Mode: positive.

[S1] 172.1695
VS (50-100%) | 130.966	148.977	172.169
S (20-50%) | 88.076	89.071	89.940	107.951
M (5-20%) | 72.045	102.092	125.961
Fragments with one fitting formula: 102.092 C5H12NO+, 88.076 C4H10NO+, 72.045 C3H6NO+. It comes off at 4.4 min.

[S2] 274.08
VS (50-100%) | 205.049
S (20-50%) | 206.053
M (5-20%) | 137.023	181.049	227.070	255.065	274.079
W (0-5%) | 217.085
Unknown. It comes off at 4.4 min.

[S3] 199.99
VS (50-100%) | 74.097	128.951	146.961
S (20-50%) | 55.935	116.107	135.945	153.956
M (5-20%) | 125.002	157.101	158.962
Likely iron adduct ion: FeC4H13O3Cl+. It comes off at 4.5 min.

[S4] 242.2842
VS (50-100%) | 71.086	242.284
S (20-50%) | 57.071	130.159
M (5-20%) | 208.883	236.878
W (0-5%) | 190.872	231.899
Fragments with one fitting formula: 130.159 C8H20N+, 71.086 C5H11+, 57.071 C4H9+. It comes off at 4.5 min.

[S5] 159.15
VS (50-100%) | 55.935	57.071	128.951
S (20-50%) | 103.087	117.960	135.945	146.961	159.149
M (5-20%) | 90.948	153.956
Fragments with one fitting formula: 103.087 C4H11N2O+. It comes off at 4.5 min.

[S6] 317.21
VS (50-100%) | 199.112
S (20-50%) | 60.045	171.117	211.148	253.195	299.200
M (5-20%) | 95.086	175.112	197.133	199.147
Fragments with one fitting formula: 171.117 C13H15+, 95.086 C7H11+, 60.045 C2H6NO+. It comes off at 4.5 min.

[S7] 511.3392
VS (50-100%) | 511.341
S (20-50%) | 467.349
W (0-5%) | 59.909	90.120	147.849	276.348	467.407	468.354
Unknown. It comes off at 4.6 min.

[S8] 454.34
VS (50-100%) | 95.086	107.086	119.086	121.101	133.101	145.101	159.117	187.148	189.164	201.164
The ion is C30H45O3+. Likely class: Prenol lipids. What was isolated is the M+1 isotope of that ion. It comes off at 4.6 min.

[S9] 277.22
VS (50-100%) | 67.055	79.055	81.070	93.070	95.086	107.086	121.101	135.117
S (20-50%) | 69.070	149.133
Fragments with one fitting formula: 69.070 C5H9+, 67.055 C5H7+. It comes off at 4.6 min.

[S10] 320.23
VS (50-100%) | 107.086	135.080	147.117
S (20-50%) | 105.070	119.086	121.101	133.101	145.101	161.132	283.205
Tentative composition C20H31O3+. What was isolated is the M+1 isotope of that ion. It comes off at 4.6 min.

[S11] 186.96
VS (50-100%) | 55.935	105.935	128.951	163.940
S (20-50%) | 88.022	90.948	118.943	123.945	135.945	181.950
Reads as inorganic or metal-containing ion. It comes off at 4.6 min.

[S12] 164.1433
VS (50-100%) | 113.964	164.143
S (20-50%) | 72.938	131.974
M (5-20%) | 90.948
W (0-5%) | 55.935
Reads as inorganic or metal-containing ion. It comes off at 4.6 min.

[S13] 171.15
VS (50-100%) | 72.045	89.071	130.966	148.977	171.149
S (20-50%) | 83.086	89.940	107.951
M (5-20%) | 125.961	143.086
Fragments with one fitting formula: 89.071 C3H9N2O+, 83.086 C6H11+, 72.045 C3H6NO+. It comes off at 4.6 min.

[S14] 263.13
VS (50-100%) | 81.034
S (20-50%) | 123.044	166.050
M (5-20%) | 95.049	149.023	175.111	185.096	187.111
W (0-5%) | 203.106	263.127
Fragments with one fitting formula: 95.049 C6H7O+, 81.034 C5H5O+. It comes off at 4.6 min.

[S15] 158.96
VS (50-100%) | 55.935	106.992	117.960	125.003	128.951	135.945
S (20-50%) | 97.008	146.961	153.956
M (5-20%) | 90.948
Reads as inorganic or metal-containing ion. It comes off at 4.6 min.

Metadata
Source: Euphorbiaceae
Acquired on: Q-Exactive Plus
Study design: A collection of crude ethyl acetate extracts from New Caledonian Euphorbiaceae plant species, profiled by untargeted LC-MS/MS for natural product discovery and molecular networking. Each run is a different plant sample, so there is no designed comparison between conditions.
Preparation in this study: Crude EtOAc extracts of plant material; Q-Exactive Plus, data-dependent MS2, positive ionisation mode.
Method: Q-Exactive Plus, ddMS2, positive mode
Material: plant crude extract
Setting: New Caledonia
Extract: ethyl acetate
Study: New Caledonian Euphorbiaceae part1
